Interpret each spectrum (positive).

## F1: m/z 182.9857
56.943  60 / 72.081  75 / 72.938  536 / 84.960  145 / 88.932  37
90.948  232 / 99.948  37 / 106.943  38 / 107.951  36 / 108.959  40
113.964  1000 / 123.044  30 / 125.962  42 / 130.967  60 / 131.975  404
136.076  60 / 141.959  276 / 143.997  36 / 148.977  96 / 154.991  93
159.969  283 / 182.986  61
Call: Reads as inorganic or metal-containing ion. Estimated probability 0.80. RT 192 s.

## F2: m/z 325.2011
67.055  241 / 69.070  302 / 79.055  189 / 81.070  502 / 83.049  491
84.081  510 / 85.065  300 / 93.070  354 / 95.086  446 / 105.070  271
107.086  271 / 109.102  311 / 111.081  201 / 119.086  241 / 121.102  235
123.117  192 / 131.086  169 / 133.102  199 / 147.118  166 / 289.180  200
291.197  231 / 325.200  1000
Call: Losses from the precursor: 2 H2O to 289.180. By mass alone: 147.118 C11H15+, 133.102 C10H13+, 131.086 C10H11+, 123.117 C9H15+, 119.086 C9H11+, 111.081 C7H11O+, 109.102 C8H13+, 107.086 C8H11+, 105.070 C8H9+, 95.086 C7H11+, 93.070 C7H9+, 85.065 C5H9O+, 84.081 C5H10N+, 83.049 C5H7O+, 81.070 C6H9+, 79.055 C6H7+, 69.070 C5H9+, 67.055 C5H7+. Often a marker: 84.081 (lysine or pipecolate immonium); isomers are possible. RT 205 s.

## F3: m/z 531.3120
72.081  38 / 85.029  47 (C4H5O2+) / 86.097  120 (C5H12N+) / 110.072  38 / 126.023  1000 (C2H8NO3S+)
145.102  37 / 159.117  61 (C12H15+) / 208.065  52 (C7H14NO4S+) / 227.144  50 (C16H19O+) / 317.227  39
335.238  158 / 336.241  38 / 337.254  66 / 353.248  130 / 371.259  42 (C24H35O3+)
460.253  84 (C26H38NO4S+) / 462.268  117 / 478.263  164 (C26H40NO5S+) / 479.267  56 / 480.279  53
496.274  160 (C26H42NO6S+) / 497.277  52
Call: Ion formula probably C26H47N2O7S+. Estimated probability 0.67. RT 194 s.
Ranked candidates for C26H43NO7S [M+NH4]+: CC(CCC(=O)NCCS(=O)(=O)O)C1CCC2C3C(=O)C(O)C4CC(O)CCC4(C)C3CCC12C (in silico) 0.14; none of these 0.86

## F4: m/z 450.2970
67.055  44 (C5H7+) / 70.066  41 (C4H8N+) / 81.070  71 (C6H9+) / 83.061  49 (C4H7N2+) / 84.081  51 (C5H10N+)
86.097  57 (C5H12N+) / 93.070  55 (C7H9+) / 95.061  124 (C5H7N2+) / 95.086  62 (C7H11+) / 107.086  41 (C8H11+)
109.102  41 (C8H13+) / 110.072  857 (C5H8N3+) / 111.075  36 / 112.087  84 (C5H10N3+) / 119.086  36 (C9H11+)
136.062  118 / 137.061  41 (C8H9O2+) / 156.077  536 (C6H10N3O2+) / 369.065  64 / 404.292  208 (C23H38N3O3+)
405.295  56 / 450.297  1000 (C24H40N3O5+ (precursor))
Call: Ion formula probably C24H40N3O5+. Estimated probability 0.53. RT 196 s.

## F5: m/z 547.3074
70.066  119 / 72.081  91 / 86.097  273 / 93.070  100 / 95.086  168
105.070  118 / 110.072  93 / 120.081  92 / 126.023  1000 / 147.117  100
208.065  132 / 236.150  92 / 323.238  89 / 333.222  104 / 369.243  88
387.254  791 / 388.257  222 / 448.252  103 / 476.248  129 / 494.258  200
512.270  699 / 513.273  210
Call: Losses from the precursor: H2O + NH3 to 512.270. By mass alone: 147.117 C11H15+, 120.081 C8H10N+, 110.072 C5H8N3+, 105.070 C8H9+, 95.086 C7H11+, 93.070 C7H9+, 86.097 C5H12N+, 72.081 C4H10N+, 70.066 C4H8N+. Often a marker: 86.097 (leucine or isoleucine immonium); isomers are possible. RT 198 s.

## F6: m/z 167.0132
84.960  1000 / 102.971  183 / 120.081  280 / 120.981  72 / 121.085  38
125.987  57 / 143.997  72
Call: Likely calcium adduct ion: CaC5H7N2O2+. Estimated probability 0.86. RT 191 s.

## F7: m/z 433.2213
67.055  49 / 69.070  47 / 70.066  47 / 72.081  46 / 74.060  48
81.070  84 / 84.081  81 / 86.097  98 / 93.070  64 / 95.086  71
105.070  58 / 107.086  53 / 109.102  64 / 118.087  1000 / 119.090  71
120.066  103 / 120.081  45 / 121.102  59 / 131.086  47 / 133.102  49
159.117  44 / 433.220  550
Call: Ion formula probably C22H34NaO7+. Another ion of the same compound would help confirm this. Some main peaks are unassigned, so the spectrum may be mixed. RT 202 s.

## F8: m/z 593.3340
164.071  23 / 271.144  33 / 285.160  73 (C17H21N2O2+) / 343.166  414 (C19H23N2O4+) / 344.173  1000 (C19H24N2O4+•)
345.177  215 / 468.250  103 (C26H34N3O5+) / 469.256  78 / 593.334  162 (C33H45N4O6+ (precursor))
Call: Ion C33H45N4O6+, likely [M+H]+ of C33H44N4O6; structure open. Likely class: Tetrapyrroles and derivatives. Estimated probability 0.74. RT 192 s.
Ranked candidates for C33H44N4O6 [M+H]+: CCC1=C(C)C(Cc2[nH]c(C=C3N=C(CC4NC(=O)C(C)C4CC)C(C)=C3CCC(=O)O)c(CCC(=O)O)c2C)NC1=O (in silico) 0.16; none of these 0.84

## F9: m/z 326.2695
57.070  131 (C4H9+) / 60.045  156 (C2H6NO+) / 69.070  190 (C5H9+) / 81.070  266 (C6H9+) / 82.065  553 (C5H8N+)
83.086  185 (C6H11+) / 91.054  145 (C7H7+) / 93.070  219 (C7H9+) / 94.065  176 (C6H8N+) / 95.086  203 (C7H11+)
97.101  232 (C7H13+) / 105.070  172 (C8H9+) / 107.086  158 (C8H11+) / 110.060  120 (C6H8NO+) / 112.076  171 (C6H10NO+)
290.248  143 (C19H32NO+) / 291.196  200 / 292.191  326 / 308.259  1000 (C19H34NO2+) / 309.262  246
310.202  156 / 326.270  127 (C19H36NO3+ (precursor))
Call: A weak lead: SPB 19:3;O3, C19H35NO3, [M+H]+. Estimated probability 0.73. RT 195 s.

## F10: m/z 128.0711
55.055  111 (C4H7+) / 59.061  41 / 69.034  34 / 70.066  103 (C4H8N+) / 77.001  129
82.065  1000 (C5H8N+) / 83.069  58 / 84.045  199 (C4H6NO+) / 84.081  220 (C5H10N+) / 85.040  31
86.007  938 / 86.060  130 (C4H8NO+) / 88.076  169 / 95.012  81 / 98.014  96
100.076  110 (C5H10NO+) / 109.023  42 / 110.024  31 / 110.060  38 / 111.969  305
112.967  134 / 128.071  641 (C6H10NO2+ (precursor))
Call: Ion formula probably C6H10NO2+. Estimated probability 0.90. RT 205 s.

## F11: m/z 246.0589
69.034  94 (C4H5O+) / 81.034  135 (C5H5O+) / 85.029  81 (C4H5O2+) / 86.097  101 / 97.029  67 (C5H5O2+)
99.044  69 (C5H7O2+) / 103.039  42 / 109.029  211 (C6H5O2+) / 109.102  58 / 124.088  40
127.039  413 / 164.031  140 / 173.037  142 / 182.042  53 / 185.037  89
187.061  55 / 194.042  221 / 204.048  96 (C11H10NOS+) / 212.071  100 (C13H10NO2+) / 228.048  1000 (C13H10NOS+)
229.052  157 / 246.059  652 (C13H12NO2S+ (precursor))
Call: Ion C13H12NO2S+, likely [M+H]+ of C13H11NO2S; structure open. This scan alone may not settle the call. Estimated probability 0.88. RT 200 s.

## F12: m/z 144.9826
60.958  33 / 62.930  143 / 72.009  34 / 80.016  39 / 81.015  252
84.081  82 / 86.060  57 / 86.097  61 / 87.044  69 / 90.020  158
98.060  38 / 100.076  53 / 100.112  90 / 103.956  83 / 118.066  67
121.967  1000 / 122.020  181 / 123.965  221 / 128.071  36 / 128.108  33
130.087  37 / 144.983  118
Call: Reads as inorganic or metal-containing ion. This scan alone may not settle the call. Estimated probability 0.78. RT 197 s.

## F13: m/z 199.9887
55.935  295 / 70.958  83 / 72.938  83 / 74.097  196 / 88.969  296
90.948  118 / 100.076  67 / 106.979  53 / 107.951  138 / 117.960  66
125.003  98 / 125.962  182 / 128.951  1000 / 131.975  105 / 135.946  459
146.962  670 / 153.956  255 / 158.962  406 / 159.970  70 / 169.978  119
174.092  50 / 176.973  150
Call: Reads as inorganic or metal-containing ion. Estimated probability 0.80. RT 206 s.

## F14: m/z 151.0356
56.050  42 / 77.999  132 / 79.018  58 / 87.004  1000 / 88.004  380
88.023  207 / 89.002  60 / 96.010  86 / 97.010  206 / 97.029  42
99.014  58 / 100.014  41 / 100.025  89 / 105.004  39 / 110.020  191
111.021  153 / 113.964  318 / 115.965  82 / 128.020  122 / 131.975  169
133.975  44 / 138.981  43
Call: Likely magnesium adduct ion: MgC5H7N2O2+. Estimated probability 0.64. RT 196 s.

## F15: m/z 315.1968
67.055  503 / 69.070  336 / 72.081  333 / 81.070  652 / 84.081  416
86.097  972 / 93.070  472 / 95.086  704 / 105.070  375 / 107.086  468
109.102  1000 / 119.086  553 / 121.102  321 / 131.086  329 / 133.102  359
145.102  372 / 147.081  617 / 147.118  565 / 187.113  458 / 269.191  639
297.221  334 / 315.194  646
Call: Losses from the precursor: CH2O2 to 269.191. By mass alone: 147.118 C11H15+, 145.102 C11H13+, 133.102 C10H13+, 131.086 C10H11+, 119.086 C9H11+, 109.102 C8H13+, 107.086 C8H11+, 105.070 C8H9+, 95.086 C7H11+, 93.070 C7H9+, 86.097 C5H12N+, 84.081 C5H10N+, 81.070 C6H9+, 72.081 C4H10N+, 69.070 C5H9+, 67.055 C5H7+. Often a marker: 86.097 (leucine or isoleucine immonium), 84.081 (lysine or pipecolate immonium); isomers are possible. RT 203 s.

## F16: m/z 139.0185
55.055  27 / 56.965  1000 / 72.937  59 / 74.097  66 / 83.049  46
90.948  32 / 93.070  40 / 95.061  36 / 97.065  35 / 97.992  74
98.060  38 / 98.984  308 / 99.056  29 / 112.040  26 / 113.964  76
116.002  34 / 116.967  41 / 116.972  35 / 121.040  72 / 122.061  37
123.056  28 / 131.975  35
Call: Reads as inorganic or metal-containing ion. This scan alone may not settle the call. Estimated probability 0.73. RT 203 s.

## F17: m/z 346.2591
60.045  1000 / 69.070  45 (C5H9+) / 81.070  92 (C6H9+) / 84.081  46 / 93.070  57 (C7H9+)
95.086  68 (C7H11+) / 99.081  51 (C6H11O+) / 107.086  71 (C8H11+) / 109.102  73 (C8H13+) / 119.086  52 (C9H11+)
121.102  62 / 133.102  51 (C10H13+) / 139.112  56 (C9H15O+) / 155.107  49 (C9H15O2+) / 160.134  95 (C8H18NO2+)
173.118  115 (C9H17O3+) / 211.134  46 / 215.082  45 / 232.155  56 (C11H22NO4+) / 275.201  71 (C18H27O2+)
293.212  73 (C18H29O3+) / 346.259  166 (C18H36NO5+ (precursor))
Call: Composition C18H36NO5+; not identified further. This scan alone may not settle the call. Estimated probability 0.94. RT 191 s.

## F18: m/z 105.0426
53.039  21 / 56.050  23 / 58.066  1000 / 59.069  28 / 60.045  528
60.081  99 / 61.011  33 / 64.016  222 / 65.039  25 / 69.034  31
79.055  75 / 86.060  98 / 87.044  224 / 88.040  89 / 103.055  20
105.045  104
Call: Composition C4H6N2Na+; not identified further. Another ion of the same compound would help confirm this. Some main peaks are unassigned, so the spectrum may be mixed. RT 204 s.

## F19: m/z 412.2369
67.055  500 (C5H7+) / 70.066  312 / 71.086  263 (C5H11+) / 79.055  243 (C6H7+) / 81.070  774 (C6H9+)
86.097  409 / 93.070  333 (C7H9+) / 95.086  833 (C7H11+) / 99.081  333 (C6H11O+) / 105.070  328 (C8H9+)
107.086  396 (C8H11+) / 109.065  256 (C7H9O+) / 109.102  358 (C8H13+) / 121.102  262 / 123.117  248 (C9H15+)
125.097  248 (C8H13O+) / 131.086  290 (C10H11+) / 133.102  244 (C10H13+) / 151.112  389 (C10H15O+) / 189.113  333 (C9H17O4+)
277.217  623 / 279.232  1000
Call: Composition C18H38NO7S+; not identified further. Estimated probability 0.90. RT 194 s.

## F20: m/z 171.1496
55.055  78 (C4H7+) / 72.045  490 (C3H6NO+) / 83.086  159 (C6H11+) / 84.045  189 (C4H6NO+) / 86.097  1000 (C5H12N+)
88.953  193 / 89.071  755 (C3H9N2O+) / 89.940  94 / 97.008  75 / 107.951  87
111.081  77 (C7H11O+) / 122.020  183 / 125.962  109 / 130.051  212 / 130.087  88
130.967  277 / 132.103  251 / 148.019  117 / 148.977  582 / 149.941  90
150.015  375 / 171.150  853 (C9H19N2O+ (precursor))
Call: Ion C9H19N2O+, likely [M+H]+ of C9H18N2O; structure open. This scan alone may not settle the call. Estimated probability 0.89. RT 198 s.

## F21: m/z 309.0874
81.070  21 / 84.081  55 / 206.085  54 / 235.087  23 / 263.082  1000 (C16H11N2O2+)
264.085  192 / 281.092  438 (C16H13N2O3+) / 282.096  80 / 309.087  928 (C17H13N2O4+ (precursor))
Call: [M+H]+ of C17H12N2O4, probably Flazin, O=C(O)c1cc2c([nH]c3ccccc32)c(-c2ccc(CO)o2)n1. Estimated probability 0.74. RT 194 s.
Ranked candidates for C17H12N2O4 [M+H]+: Flazin, O=C(O)c1cc2c([nH]c3ccccc32)c(-c2ccc(CO)o2)n1 0.74; none of these 0.26

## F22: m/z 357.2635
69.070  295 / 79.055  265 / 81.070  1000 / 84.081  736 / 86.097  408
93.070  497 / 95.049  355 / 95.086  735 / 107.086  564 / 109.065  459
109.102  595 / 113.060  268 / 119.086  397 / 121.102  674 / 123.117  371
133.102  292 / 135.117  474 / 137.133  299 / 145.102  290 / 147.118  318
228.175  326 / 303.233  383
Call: Losses from the precursor: 3 H2O to 303.233. By mass alone: 147.118 C11H15+, 145.102 C11H13+, 137.133 C10H17+, 135.117 C10H15+, 133.102 C10H13+, 123.117 C9H15+, 119.086 C9H11+, 113.060 C6H9O2+, 109.102 C8H13+, 109.065 C7H9O+, 107.086 C8H11+, 95.086 C7H11+, 95.049 C6H7O+, 93.070 C7H9+, 86.097 C5H12N+, 84.081 C5H10N+, 81.070 C6H9+, 79.055 C6H7+, 69.070 C5H9+. Often a marker: 86.097 (leucine or isoleucine immonium), 84.081 (lysine or pipecolate immonium); isomers are possible. RT 195 s.

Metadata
Organism: Mus musculus
Mass spectrometer: Q-Exactive
Sample metadata: material: feces
Title: assorted dataset
Repository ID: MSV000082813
